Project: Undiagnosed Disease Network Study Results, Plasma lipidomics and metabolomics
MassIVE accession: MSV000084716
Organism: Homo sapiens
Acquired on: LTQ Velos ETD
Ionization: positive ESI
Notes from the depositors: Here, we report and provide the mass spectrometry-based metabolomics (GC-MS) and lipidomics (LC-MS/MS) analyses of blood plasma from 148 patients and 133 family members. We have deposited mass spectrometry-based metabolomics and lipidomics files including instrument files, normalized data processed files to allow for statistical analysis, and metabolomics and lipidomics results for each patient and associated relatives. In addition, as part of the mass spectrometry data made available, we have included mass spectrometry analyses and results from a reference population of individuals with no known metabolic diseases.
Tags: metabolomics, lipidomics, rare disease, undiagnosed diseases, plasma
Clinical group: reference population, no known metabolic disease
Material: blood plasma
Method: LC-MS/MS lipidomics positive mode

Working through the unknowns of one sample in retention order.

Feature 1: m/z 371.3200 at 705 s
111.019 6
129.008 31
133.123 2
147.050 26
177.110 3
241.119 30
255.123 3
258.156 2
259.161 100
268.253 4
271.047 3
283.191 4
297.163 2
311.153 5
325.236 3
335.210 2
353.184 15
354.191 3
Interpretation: Likely siloxane background ion. This scan alone may not settle the call. (p = 0.88)

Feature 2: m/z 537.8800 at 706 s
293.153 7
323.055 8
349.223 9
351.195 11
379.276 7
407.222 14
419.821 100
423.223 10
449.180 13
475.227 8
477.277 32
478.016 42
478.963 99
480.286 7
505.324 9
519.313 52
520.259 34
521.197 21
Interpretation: Likely inorganic or metal-containing ion. This scan alone may not settle the call. (p = 0.78)

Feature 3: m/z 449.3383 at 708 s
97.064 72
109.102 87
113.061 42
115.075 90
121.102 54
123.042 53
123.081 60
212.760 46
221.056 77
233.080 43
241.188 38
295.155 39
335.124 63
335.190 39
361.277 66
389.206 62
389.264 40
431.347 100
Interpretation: Best ion formula, uncertain: C26H45N2O4+. This scan alone may not settle the call.

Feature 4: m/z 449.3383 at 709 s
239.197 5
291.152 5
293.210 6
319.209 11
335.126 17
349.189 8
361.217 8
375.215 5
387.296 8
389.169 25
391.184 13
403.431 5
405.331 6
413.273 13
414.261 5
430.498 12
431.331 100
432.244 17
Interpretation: Best ion formula, uncertain: C26H45N2O4+. This scan alone may not settle the call.

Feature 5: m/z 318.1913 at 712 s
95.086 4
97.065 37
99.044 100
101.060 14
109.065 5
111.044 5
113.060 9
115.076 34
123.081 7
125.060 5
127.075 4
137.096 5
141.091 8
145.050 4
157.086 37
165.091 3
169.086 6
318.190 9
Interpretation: Likely formula C15H24O6 ([M+NH4]+, ion C15H28NO6+). (p = 0.88).
Candidates for C15H24O6 [M+NH4]+, with the chance of each: 0.11 CC=COC1C(C2COC(C)(C)O2)OC2OC(C)(C)OC21 | 0.89 none of these
Annotated peaks: 318.190 C15H28NO6+ (precursor) | 169.086 C9H13O3+ (loss of C6H15NO3) | 157.086 C8H13O3+ (loss of C7H15NO3) | 145.050 C6H9O4+ (loss of C9H19NO2) | 141.091 C8H13O2+ (loss of C7H15NO4) | 137.096 C9H13O+ (loss of C6H15NO5) | 125.060 C7H9O2+ (loss of C8H19NO4) | 123.081 C8H11O+ (loss of C7H17NO5) | 115.076 C6H11O2+ | 113.060 C6H9O2+ | 111.044 C6H7O2+ | 109.065 C7H9O+ | 101.060 C5H9O2+ | 99.044 C5H7O2+ | 97.065 C6H9O+ | 95.086 C7H11+

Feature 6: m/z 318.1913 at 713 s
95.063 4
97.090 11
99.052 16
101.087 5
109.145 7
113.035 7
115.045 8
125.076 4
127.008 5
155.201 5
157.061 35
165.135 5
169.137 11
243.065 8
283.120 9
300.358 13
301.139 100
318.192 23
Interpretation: The ion is C15H28NO6+. This scan alone may not settle the call. Much of the strong signal is not assigned to this ion.

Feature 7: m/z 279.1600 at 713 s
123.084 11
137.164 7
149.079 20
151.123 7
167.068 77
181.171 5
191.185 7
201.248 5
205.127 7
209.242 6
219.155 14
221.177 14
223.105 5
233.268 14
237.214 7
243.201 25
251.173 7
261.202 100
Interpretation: Best ion formula, uncertain: C16H23O4+. This scan alone may not settle the call. Much of the strong signal is not assigned to this ion.

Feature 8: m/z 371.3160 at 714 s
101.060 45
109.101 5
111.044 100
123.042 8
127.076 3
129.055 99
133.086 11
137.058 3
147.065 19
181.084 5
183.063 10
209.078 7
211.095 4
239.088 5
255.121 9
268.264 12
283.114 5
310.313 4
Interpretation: Tentatively Di(2-ethylhexyl) adipate, CCCCC(CC)COC(=O)CCCCC(=O)OCC(CC)CCCC (C22H42O4, [M+H]+). (p = 0.67).
Candidates for C22H42O4 [M+H]+, with the chance of each: 0.67 Di(2-ethylhexyl) adipate, CCCCC(CC)COC(=O)CCCCC(=O)OCC(CC)CCCC | 0.11 Dioctyl adipate, CCCCCCCCOC(=O)CCCCC(=O)OCCCCCCCC | 0.22 none of these
Annotated peaks: 147.065 C6H11O4+ | 129.055 C6H9O3+ | 111.044 C6H7O2+ | 109.101 C8H13+ | 101.060 C5H9O2+

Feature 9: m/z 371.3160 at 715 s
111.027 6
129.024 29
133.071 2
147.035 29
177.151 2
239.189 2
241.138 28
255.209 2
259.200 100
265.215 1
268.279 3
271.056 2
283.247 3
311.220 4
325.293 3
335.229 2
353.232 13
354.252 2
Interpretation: The ion is C22H43O4+. This scan alone may not settle the call. Much of the strong signal is not assigned to this ion.

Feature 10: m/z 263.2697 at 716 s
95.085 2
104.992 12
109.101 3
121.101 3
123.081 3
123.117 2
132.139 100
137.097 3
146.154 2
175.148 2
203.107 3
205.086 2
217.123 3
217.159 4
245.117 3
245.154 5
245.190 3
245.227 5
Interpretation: Best ion formula, uncertain: C14H35N2O2+. (p = 0.74).
Annotated peaks: 132.139 C7H18NO+ (loss of C7H17NO)

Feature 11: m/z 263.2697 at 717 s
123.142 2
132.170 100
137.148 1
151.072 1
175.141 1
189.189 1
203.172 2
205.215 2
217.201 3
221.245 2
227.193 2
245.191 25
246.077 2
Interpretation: Best ion formula, uncertain: C14H35N2O2+. This scan alone may not settle the call. Much of the strong signal is not assigned to this ion.

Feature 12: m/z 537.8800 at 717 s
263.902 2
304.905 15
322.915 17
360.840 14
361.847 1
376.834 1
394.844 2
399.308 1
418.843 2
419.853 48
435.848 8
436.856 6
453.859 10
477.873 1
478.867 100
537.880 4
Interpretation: Likely inorganic or metal-containing ion. (p = 0.80)

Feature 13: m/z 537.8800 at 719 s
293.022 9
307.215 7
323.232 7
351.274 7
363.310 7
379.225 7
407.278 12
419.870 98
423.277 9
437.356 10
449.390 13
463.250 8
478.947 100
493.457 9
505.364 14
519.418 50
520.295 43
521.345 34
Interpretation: Likely inorganic or metal-containing ion. This scan alone may not settle the call. (p = 0.73)

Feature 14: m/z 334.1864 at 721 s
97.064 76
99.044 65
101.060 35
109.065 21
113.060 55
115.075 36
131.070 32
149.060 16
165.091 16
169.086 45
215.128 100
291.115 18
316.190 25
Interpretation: Likely formula C15H24O7 ([M+NH4]+, ion C15H28NO7+). This scan alone may not settle the call. (p = 0.72).
Annotated peaks: 215.128 C11H19O4+ (loss of C4H9NO3) | 169.086 C9H13O3+ (loss of C6H15NO4) | 165.091 C10H13O2+ (loss of C5H15NO5) | 149.060 C9H9O2+ (loss of C6H19NO5) | 131.070 C6H11O3+ | 115.075 C6H11O2+ | 113.060 C6H9O2+ | 109.065 C7H9O+ | 101.060 C5H9O2+ | 99.044 C5H7O2+ | 97.064 C6H9O+

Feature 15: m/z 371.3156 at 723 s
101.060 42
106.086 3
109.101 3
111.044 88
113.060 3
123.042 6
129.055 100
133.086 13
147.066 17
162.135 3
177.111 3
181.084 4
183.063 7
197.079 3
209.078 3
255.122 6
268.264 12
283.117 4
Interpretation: Tentatively Di(2-ethylhexyl) adipate, CCCCC(CC)COC(=O)CCCCC(=O)OCC(CC)CCCC (C22H42O4, [M+H]+). (p = 0.67).
Candidates for C22H42O4 [M+H]+, with the chance of each: 0.67 Di(2-ethylhexyl) adipate, CCCCC(CC)COC(=O)CCCCC(=O)OCC(CC)CCCC | 0.11 Dioctyl adipate, CCCCCCCCOC(=O)CCCCC(=O)OCCCCCCCC | 0.22 none of these
Annotated peaks: 147.066 C6H11O4+ | 129.055 C6H9O3+ | 111.044 C6H7O2+ | 101.060 C5H9O2+
